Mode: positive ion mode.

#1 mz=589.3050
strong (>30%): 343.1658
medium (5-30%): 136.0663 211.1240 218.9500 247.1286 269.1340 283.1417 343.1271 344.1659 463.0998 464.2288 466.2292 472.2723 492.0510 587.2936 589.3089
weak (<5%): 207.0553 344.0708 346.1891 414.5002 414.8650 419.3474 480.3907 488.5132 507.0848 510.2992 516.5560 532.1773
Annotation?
Tentative composition C33H41N4O6+. (p = 0.56). Retention time: 3.7 min.
Chance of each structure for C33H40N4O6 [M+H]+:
- C=CC1=C(C)C(CC2=NC(=Cc3[nH]c(CC4NC(=O)C(C)=C4CC)c(C)c3CCC(=O)O)C(CCC(=O)O)=C2C)NC1=O 0.40
- other 0.60
Fragment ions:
- m/z 207.0553 C13H7N2O+
- m/z 211.1240 C14H15N2+
- m/z 247.1286 C10H19N2O5+
- m/z 269.1340 C21H17+
- m/z 343.1271 C18H19N2O5+
- m/z 343.1658 C19H23N2O4+
- m/z 344.1659 C23H22NO2+
- m/z 589.3089 C33H41N4O6+ precursor

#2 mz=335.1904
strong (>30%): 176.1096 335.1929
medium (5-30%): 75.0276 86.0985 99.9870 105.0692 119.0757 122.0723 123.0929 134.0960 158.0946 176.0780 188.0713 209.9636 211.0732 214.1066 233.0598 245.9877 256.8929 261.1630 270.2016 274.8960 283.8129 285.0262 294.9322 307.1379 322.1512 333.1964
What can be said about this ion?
Tentative composition C17H27N4OS+. (p = 0.56). Retention time: 2.9 min.
Chance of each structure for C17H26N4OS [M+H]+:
- CC(=NNC(=S)NC(C)C)C(c1ccccc1)N1CCOCC1 0.34
- other 0.66
Fragment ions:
- m/z 75.0276 C3H7S+
- m/z 105.0692 C8H9+
- m/z 122.0723 C6H8N3+
- m/z 123.0929 C7H11N2+
- m/z 134.0960 C9H12N+
- m/z 176.1096 C8H18NOS+
- m/z 335.1929 C17H27N4OS+ precursor

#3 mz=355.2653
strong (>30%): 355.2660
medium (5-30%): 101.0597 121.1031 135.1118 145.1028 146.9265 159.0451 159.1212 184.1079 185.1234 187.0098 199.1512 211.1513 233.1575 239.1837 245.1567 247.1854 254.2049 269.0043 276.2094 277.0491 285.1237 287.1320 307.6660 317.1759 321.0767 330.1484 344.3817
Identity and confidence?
Composition C24H35O2+; not identified further. This scan alone may not settle the call. Retention time: 4.0 min.

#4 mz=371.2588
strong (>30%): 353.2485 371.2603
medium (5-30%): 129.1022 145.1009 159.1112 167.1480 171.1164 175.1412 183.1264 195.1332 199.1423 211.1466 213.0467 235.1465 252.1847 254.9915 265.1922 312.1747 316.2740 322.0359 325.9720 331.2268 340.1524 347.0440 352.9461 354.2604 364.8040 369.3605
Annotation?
Tentative composition C24H35O3+. (p = 0.89). Retention time: 3.6 min.
Fragment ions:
- m/z 145.1009 C11H13+
- m/z 171.1164 C13H15+
- m/z 211.1466 C16H19+
- m/z 331.2268 C21H31O3+ loss of C3H4
- m/z 353.2485 C24H33O2+ loss of H2O
- m/z 371.2603 C24H35O3+ precursor

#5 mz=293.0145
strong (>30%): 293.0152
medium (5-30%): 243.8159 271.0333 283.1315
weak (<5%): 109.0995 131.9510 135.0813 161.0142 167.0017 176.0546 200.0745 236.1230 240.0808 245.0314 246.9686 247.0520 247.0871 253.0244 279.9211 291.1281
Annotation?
Tentative composition C9H10N4NaO2S2+. This scan alone may not settle the call. Retention time: 2.2 min.

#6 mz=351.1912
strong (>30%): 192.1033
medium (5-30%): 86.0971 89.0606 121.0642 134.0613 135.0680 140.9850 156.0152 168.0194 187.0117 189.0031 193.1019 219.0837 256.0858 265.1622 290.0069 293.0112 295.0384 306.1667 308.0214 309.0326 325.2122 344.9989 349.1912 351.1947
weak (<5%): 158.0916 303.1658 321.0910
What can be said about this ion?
C18H27N2O5+; most likely C18H26N2O5 as [M+H]+. No structure assigned. (p = 0.81). Retention time: 2.3 min.
Fragment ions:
- m/z 86.0971 C5H12N+
- m/z 121.0642 C8H9O+
- m/z 134.0613 C8H8NO+
- m/z 192.1033 C11H14NO2+
- m/z 193.1019 C15H13+
- m/z 351.1947 C18H27N2O5+ precursor

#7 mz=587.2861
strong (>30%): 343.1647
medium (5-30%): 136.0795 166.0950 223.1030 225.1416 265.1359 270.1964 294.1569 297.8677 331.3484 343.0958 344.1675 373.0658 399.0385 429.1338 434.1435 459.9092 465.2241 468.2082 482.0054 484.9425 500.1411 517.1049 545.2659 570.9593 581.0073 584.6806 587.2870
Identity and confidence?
Tentative composition C33H39N4O6+. (p = 0.77). Retention time: 3.6 min.
Chance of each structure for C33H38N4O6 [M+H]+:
- Phycourobilin, C=CC1=C(C)C(CC2=NC(=Cc3[nH]c(CC4NC(=O)C(C)=C4C=C)c(C)c3CCC(=O)O)C(CCC(=O)O)=C2C)NC1=O 0.15
- other 0.85
Fragment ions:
- m/z 223.1030 C6H15N4O5+
- m/z 270.1964 C17H24N3+
- m/z 343.0958 C22H15O4+
- m/z 343.1647 C19H23N2O4+
- m/z 429.1338 C26H21O6+
- m/z 465.2241 C28H33O6+
- m/z 468.2082 C32H26N3O+
- m/z 545.2659 C32H37N2O6+ loss of CH2N2
- m/z 587.2870 C33H39N4O6+ precursor

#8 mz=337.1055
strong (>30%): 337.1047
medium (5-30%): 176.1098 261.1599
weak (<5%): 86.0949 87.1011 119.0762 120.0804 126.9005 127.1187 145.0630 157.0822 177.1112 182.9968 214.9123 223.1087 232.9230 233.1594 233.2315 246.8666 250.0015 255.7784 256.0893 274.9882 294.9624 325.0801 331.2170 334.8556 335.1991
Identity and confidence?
Low-mass fragments fit 120.0804 C8H10N+. Retention time: 2.9 min.

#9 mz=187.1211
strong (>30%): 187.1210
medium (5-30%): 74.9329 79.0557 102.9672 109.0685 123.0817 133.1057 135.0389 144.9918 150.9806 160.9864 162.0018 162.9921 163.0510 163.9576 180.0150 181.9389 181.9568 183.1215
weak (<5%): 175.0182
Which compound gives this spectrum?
Composition C10H16N2Na+; not identified further. This ion alone may not settle the call. Retention time: 4.1 min.

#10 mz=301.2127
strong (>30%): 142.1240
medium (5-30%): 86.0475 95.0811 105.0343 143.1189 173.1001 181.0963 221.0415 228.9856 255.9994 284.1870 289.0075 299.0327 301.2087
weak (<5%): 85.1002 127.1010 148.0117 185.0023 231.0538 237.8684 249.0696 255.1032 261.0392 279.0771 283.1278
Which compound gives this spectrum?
C15H29N2O4+; most likely C15H28N2O4 as [M+H]+. No structure assigned. (p = 0.76). Retention time: 2.5 min.
Fragment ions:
- m/z 85.1002 C6H13+
- m/z 105.0343 C7H5O+
- m/z 142.1240 C8H16NO+
- m/z 143.1189 C7H15N2O+
- m/z 284.1870 C15H26NO4+ loss of NH3
- m/z 301.2087 C15H29N2O4+ precursor

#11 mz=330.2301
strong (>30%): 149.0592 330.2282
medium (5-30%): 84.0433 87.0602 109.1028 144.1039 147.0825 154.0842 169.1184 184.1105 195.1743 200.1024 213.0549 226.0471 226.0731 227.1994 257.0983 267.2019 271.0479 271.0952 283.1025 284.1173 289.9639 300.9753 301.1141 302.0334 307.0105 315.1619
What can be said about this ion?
Tentative composition C17H32NO5+. This scan alone may not settle the call. Retention time: 3.3 min.

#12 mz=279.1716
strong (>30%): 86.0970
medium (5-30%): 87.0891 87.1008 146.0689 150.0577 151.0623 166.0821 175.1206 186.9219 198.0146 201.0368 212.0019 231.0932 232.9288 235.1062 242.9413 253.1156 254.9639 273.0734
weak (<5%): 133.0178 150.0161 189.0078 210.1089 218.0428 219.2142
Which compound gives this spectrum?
Tentative composition C15H23N2O3+. (p = 0.62). Retention time: 2.4 min.
Fragment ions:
- m/z 86.0970 C5H12N+
- m/z 235.1062 C12H15N2O3+ loss of C3H8

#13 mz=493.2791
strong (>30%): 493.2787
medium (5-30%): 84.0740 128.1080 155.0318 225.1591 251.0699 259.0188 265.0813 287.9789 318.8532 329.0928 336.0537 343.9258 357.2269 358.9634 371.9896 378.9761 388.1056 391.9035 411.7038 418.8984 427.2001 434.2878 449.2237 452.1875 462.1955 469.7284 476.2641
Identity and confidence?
Composition C28H37N4O4+; not identified further. This scan alone may not settle the call. Retention time: 2.5 min.

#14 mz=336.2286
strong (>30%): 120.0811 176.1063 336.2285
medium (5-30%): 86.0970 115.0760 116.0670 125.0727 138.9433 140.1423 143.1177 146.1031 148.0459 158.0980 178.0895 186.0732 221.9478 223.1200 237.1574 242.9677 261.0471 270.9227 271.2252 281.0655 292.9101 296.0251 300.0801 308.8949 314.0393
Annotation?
Low-mass fragments fit 140.1423 C9H18N+, 120.0811 C8H10N+, 86.0970 C5H12N+. Commonly read as 120.0811 (phenylalanine immonium), 86.0970 (leucine or isoleucine immonium), though other structures fit. Retention time: 2.8 min.

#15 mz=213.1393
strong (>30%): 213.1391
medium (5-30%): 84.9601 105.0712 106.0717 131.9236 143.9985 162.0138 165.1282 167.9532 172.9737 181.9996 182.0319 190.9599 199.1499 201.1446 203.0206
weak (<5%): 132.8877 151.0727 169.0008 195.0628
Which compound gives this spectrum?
Composition C14H17N2+; not identified further. This scan alone may not settle the call. Retention time: 2.2 min.

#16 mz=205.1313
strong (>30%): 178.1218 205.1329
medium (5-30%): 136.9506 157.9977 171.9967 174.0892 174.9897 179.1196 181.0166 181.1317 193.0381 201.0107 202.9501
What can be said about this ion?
Composition C10H18N2NaO+; not identified further. This scan alone may not settle the call. Retention time: 3.0 min.

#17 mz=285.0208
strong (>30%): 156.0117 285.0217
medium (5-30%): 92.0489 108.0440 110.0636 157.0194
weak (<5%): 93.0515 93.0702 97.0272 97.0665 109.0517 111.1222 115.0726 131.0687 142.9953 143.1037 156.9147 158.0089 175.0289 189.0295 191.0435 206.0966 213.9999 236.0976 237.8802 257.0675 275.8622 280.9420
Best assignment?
Likely Sulfachloropyridazine, Nc1ccc(S(=O)(=O)Nc2ccc(Cl)nn2)cc1 (C10H9ClN4O2S, [M+H]+). (p = 0.86). Retention time: 2.5 min.
Chance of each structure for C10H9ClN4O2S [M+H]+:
- Sulfachloropyridazine, Nc1ccc(S(=O)(=O)Nc2ccc(Cl)nn2)cc1 0.86
- Sulfaclozine, Nc1ccc(S(=O)(=O)Nc2cncc(Cl)n2)cc1 0.04
- other 0.10
Fragment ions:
- m/z 92.0489 C6H6N+ (piece *c1ccc(N)cc1)
- m/z 108.0440 C6H6NO+
- m/z 156.0117 C6H6NO2S+ (piece *S(=O)(=O)c1ccc(N)cc1)
- m/z 285.0217 C10H10ClN4O2S+ precursor

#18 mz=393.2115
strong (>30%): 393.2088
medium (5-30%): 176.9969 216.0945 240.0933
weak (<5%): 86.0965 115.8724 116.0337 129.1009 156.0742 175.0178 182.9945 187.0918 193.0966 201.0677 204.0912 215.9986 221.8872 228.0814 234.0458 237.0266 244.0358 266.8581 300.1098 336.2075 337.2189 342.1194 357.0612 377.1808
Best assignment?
Low-mass fragments fit 116.0337 C4H6NO3+, 86.0965 C5H12N+. Commonly read as 86.0965 (leucine or isoleucine immonium), though other structures fit. Retention time: 2.3 min.

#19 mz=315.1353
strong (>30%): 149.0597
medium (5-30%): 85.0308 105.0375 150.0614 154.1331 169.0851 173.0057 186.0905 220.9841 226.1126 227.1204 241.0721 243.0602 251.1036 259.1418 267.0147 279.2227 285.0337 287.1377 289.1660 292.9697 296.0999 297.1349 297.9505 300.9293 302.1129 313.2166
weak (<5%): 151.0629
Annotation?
C17H19N2O4+; most likely C17H18N2O4 as [M+H]+. No structure assigned. (p = 0.80). Retention time: 3.8 min.
Fragment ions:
- m/z 149.0597 C9H9O2+
- m/z 169.0851 C9H13O3+
- m/z 186.0905 C12H12NO+
- m/z 251.1036 C12H15N2O4+ loss of C5H4
- m/z 287.1377 C16H19N2O3+ loss of CO

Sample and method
Sample origin: Homo sapiens
Mass spectrometer: impact
This injection: time: day 0; clinical group: healthy; extract: ethanol-water (9:1); method: C18 reverse phase, ESI positive, Maxis Impact HD; material: feces
Project: Malawi Legume Study
Keywords: Stool, metabolomics
